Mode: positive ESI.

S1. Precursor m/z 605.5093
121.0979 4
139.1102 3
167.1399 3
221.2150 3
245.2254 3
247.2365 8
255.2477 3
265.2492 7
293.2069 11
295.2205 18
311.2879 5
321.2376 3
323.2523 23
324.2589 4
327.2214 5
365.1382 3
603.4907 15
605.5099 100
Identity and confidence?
Best ion formula, uncertain: C36H70NaO5+. Another ion of the same compound would help confirm this. Observed at 12.3 min.

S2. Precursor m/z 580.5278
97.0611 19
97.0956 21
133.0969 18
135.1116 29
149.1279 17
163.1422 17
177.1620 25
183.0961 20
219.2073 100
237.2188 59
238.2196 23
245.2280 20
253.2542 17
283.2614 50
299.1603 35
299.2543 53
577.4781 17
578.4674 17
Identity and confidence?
Best ion formula, uncertain: C36H70NO4+. Some main peaks are unassigned, so the spectrum may be mixed. Observed at 11.4 min.

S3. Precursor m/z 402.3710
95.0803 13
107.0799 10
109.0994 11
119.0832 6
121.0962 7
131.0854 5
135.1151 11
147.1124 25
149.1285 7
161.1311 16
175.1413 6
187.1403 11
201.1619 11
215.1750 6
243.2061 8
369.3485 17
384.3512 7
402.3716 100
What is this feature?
Ion formula C27H48NO+; adduct and structure open. This scan alone may not settle the call. Observed at 11.3 min.

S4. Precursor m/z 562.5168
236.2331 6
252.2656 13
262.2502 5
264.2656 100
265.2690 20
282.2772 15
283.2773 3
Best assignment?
Best ion formula, uncertain: C36H68NO3+. Another ion of the same compound would help confirm this. Some main peaks are unassigned, so the spectrum may be mixed. Observed at 11.5 min.

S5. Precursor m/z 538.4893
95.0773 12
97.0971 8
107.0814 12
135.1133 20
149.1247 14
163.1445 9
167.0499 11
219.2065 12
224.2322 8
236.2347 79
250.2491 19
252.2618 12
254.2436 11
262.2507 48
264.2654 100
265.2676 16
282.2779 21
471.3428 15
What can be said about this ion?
Low-mass fragments fit 107.0814 C3H11N2O2+. Formula: undetermined. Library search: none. Observed at 11.3 min.

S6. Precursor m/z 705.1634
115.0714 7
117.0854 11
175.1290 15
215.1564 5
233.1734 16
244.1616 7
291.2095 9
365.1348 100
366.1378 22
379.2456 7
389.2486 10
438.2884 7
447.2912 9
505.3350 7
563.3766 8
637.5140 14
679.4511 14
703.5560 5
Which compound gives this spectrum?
Ranked ion formulas (unconfirmed): C29H33F3N2O13P+ 1.00. Under C29H33F3N2O13P+: peaks explained: 233.1734 C12H25O4+, 175.1290 C10H17F2+. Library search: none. Observed at 12.9 min.

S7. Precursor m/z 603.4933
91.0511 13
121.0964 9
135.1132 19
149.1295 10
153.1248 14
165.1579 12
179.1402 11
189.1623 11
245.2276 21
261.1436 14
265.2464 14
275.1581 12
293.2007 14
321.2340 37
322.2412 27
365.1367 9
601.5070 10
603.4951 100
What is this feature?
Best ion formula, uncertain: C36H68NaO5+. Another ion of the same compound would help confirm this. Observed at 12.2 min.

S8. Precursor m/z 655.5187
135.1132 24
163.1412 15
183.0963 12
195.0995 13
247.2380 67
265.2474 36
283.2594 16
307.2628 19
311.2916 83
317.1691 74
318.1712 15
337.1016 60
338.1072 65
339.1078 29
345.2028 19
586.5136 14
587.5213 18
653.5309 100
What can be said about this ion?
Formula: undetermined. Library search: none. Observed at 12.8 min.

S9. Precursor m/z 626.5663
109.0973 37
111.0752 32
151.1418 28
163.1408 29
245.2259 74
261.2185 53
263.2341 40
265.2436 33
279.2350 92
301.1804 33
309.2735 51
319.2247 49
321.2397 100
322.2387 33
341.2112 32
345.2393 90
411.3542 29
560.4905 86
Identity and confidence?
Best ion formula, uncertain: C38H76NO5+. This scan alone may not settle the call. Some main peaks are unassigned, so the spectrum may be mixed. Observed at 12.5 min.

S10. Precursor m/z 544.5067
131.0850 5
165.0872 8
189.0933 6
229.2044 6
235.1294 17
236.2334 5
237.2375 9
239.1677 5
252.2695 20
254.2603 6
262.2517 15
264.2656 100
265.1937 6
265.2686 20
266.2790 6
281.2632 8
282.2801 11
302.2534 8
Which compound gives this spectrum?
Best ion formula, uncertain: C36H66NO2+. Some main peaks are unassigned, so the spectrum may be mixed. Observed at 11.5 min.

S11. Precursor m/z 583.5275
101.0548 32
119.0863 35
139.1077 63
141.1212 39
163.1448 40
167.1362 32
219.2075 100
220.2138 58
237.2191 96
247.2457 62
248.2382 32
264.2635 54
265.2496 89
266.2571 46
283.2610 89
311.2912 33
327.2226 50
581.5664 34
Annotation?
Best ion formula, uncertain: C36H71O5+. Some main peaks are unassigned, so the spectrum may be mixed. Observed at 12.3 min.

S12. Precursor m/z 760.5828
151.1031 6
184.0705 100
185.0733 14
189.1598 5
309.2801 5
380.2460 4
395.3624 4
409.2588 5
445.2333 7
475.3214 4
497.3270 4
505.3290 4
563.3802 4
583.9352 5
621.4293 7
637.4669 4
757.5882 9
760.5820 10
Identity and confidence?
Ion formula C42H83NO8P+; adduct and structure open. Observed at 12.2 min.

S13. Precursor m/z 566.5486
158.9614 9
226.9502 15
262.2538 13
264.2418 10
264.2678 23 C18H34N+
265.2520 8 C18H33O+
265.2711 8
266.2803 14
282.2721 15
284.2935 22 C18H38NO+
285.2943 8
297.2788 9 C19H37O2+
302.3048 12 C18H40NO2+
311.2920 18 C20H39O2+
312.2963 7
548.5366 100 C36H70NO2+ (H2O lost)
549.5440 41
566.5451 26 precursor
Which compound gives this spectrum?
Probably Cer 36:1;O2, C36H71NO3, as [M+H]+. Observed at 13.1 min.

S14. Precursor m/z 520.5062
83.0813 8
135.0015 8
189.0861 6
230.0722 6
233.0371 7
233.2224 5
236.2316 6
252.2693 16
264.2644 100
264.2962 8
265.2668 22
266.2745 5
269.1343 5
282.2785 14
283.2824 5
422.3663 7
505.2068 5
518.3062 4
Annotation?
Best ion formula, uncertain: C34H66NO2+. Another ion of the same compound would help confirm this. Some main peaks are unassigned, so the spectrum may be mixed. Observed at 12.4 min.

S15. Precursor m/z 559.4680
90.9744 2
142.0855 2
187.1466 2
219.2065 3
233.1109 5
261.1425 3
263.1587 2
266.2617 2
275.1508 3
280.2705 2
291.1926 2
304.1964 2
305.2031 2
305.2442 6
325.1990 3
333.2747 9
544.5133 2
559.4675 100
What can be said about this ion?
Best ion formula, uncertain: C34H64NaO4+. Observed at 11.3 min.

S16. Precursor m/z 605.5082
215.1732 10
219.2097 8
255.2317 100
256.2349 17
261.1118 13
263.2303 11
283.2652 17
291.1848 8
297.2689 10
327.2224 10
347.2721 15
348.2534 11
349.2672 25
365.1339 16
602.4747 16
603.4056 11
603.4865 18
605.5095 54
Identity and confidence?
Formula: undetermined. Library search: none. Observed at 12.9 min.

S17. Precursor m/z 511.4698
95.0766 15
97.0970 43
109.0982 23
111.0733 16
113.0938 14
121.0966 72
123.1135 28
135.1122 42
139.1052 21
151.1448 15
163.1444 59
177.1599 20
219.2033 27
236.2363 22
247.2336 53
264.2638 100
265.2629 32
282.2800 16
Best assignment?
Best ion formula, uncertain: C32H63O4+. Some main peaks are unassigned, so the spectrum may be mixed. Observed at 11.3 min.

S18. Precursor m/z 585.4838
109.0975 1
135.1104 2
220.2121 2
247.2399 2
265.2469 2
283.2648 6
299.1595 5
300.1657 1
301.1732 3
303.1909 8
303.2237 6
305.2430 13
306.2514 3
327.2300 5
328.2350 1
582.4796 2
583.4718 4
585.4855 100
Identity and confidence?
Formula: undetermined. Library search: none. Observed at 11.5 min.

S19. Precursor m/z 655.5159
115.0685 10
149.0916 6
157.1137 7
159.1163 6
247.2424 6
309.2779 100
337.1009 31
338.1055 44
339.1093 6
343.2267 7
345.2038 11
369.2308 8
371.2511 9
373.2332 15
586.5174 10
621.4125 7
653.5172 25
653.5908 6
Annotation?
Low-mass fragments fit 159.1163 C12H15+, 149.0916 C5H13N2O3+. Formula: undetermined. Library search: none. Observed at 12.1 min.

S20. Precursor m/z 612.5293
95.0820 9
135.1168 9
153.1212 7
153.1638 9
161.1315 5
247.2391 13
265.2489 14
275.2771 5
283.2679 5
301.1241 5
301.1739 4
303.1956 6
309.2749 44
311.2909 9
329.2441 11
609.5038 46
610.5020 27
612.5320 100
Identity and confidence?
Low-mass fragments fit 161.1315 C12H17+, 153.1638 C11H21+, 135.1168 C10H15+. Formula: undetermined. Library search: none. Observed at 12.7 min.

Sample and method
Organism or sample type: Homo sapiens
Instrument: maXis
Study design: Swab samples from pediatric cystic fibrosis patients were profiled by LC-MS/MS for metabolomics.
Clinical group: pediatric cystic fibrosis
Method: maXis LC-MS/MS
Title: Pediatric CF samples
Keywords: Cystic fibrosis, pediatric
